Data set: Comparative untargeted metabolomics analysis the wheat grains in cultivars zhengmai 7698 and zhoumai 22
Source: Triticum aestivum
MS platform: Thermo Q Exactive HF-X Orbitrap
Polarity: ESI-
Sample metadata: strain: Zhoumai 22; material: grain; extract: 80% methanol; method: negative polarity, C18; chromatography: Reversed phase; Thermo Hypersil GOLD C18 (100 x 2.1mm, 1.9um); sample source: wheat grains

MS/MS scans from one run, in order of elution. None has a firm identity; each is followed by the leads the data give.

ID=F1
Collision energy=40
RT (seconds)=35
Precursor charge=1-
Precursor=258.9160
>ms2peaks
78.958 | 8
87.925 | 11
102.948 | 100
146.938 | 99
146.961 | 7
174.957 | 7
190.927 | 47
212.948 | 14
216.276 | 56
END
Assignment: Reads as inorganic or metal-containing ion.

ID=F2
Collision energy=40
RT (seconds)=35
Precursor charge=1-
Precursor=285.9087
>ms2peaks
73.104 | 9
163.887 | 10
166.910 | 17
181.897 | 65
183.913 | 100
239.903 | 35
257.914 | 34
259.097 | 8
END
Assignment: Reads as inorganic or metal-containing ion.

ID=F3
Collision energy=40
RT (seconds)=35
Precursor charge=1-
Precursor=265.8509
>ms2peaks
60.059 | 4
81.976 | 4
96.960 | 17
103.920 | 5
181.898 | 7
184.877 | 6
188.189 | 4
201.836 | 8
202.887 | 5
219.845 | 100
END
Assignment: Reads as inorganic or metal-containing ion.

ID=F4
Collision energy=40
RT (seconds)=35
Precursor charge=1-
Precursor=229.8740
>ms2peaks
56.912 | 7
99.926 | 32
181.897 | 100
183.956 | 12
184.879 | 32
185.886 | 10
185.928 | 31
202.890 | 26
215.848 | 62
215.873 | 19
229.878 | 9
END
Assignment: Reads as inorganic or metal-containing ion.

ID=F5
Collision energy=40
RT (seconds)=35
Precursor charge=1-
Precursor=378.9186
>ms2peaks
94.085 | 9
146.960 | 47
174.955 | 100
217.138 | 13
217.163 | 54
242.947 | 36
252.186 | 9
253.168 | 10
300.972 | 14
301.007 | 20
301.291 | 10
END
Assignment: Reads as inorganic or metal-containing ion. This scan alone may not settle the call.

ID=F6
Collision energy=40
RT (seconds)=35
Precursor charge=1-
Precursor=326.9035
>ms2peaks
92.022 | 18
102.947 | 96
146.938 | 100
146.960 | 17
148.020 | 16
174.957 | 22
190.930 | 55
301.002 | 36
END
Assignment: Reads as inorganic or metal-containing ion.

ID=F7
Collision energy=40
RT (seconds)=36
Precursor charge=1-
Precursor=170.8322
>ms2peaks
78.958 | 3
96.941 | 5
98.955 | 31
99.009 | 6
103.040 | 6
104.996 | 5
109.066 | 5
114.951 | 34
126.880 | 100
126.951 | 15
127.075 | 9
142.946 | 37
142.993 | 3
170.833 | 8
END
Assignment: Reads as inorganic or metal-containing ion. The spectrum may be mixed.

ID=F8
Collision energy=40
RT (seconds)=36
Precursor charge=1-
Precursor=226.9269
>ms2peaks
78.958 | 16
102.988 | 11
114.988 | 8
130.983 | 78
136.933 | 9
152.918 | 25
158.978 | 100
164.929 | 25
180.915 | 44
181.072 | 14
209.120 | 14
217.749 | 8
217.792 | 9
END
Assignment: Reads as inorganic or metal-containing ion. The spectrum may be mixed.

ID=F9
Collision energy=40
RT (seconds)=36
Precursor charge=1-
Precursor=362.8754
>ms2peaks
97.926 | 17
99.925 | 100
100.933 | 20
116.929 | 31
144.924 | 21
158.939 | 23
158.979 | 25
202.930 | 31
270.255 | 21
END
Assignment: Reads as inorganic or metal-containing ion.

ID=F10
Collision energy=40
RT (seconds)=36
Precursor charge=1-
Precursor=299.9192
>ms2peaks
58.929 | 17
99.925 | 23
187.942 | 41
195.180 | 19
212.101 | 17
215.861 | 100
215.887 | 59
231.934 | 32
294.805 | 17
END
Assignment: Reads as inorganic or metal-containing ion.

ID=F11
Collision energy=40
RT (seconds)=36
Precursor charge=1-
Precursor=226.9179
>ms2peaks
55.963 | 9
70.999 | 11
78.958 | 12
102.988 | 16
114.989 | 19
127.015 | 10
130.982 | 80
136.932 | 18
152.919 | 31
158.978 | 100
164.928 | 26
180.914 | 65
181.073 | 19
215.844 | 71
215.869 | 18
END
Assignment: Reads as inorganic or metal-containing ion. The spectrum may be mixed.

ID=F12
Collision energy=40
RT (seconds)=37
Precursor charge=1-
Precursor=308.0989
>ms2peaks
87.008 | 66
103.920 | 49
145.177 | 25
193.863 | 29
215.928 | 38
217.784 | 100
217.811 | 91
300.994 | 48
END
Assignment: Ion formula probably C11H18NO9-. This scan alone may not settle the call. Some main peaks are unassigned, so the spectrum may be mixed. The spectrum may be mixed.

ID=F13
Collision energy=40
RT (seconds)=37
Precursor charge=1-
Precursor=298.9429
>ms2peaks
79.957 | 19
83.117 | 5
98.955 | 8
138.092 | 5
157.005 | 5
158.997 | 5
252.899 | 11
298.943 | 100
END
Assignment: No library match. Formula: undetermined. Precursor loses C2H6O to 252.899.

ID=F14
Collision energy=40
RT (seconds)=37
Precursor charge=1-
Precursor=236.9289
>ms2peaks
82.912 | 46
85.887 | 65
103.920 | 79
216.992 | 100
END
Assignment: Reads as inorganic or metal-containing ion. The spectrum may be mixed.

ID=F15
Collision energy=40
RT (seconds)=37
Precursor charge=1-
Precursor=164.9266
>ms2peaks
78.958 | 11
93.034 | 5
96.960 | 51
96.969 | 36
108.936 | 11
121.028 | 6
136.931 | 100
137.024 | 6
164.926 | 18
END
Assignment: Reads as inorganic or metal-containing ion. The spectrum may be mixed.

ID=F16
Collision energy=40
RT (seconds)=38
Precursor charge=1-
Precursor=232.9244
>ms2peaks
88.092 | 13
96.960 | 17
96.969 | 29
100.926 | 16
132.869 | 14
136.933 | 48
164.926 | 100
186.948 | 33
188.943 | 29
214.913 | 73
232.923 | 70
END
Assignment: Reads as inorganic or metal-containing ion. The spectrum may be mixed.

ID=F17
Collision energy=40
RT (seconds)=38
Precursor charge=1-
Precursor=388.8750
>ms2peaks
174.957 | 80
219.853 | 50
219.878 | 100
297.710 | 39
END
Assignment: Reads as inorganic or metal-containing ion.

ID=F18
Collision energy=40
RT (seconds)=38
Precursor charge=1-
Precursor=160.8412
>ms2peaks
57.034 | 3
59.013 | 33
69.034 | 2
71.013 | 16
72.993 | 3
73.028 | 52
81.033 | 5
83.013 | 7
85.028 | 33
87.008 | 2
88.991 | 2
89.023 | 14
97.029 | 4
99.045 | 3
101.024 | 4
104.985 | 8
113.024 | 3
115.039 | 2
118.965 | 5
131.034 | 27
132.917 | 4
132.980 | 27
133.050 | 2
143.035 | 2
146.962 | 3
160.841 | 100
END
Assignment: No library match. Formula: undetermined. The spectrum may be mixed.

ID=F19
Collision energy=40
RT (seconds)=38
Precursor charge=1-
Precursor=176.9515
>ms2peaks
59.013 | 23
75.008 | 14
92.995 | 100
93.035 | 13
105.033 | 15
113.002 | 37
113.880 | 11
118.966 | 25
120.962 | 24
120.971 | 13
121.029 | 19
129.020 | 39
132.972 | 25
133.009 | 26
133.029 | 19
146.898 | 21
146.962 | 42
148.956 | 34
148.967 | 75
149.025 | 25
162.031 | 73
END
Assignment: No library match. Formula: undetermined. Precursor loses CO to 148.956. The spectrum may be mixed.
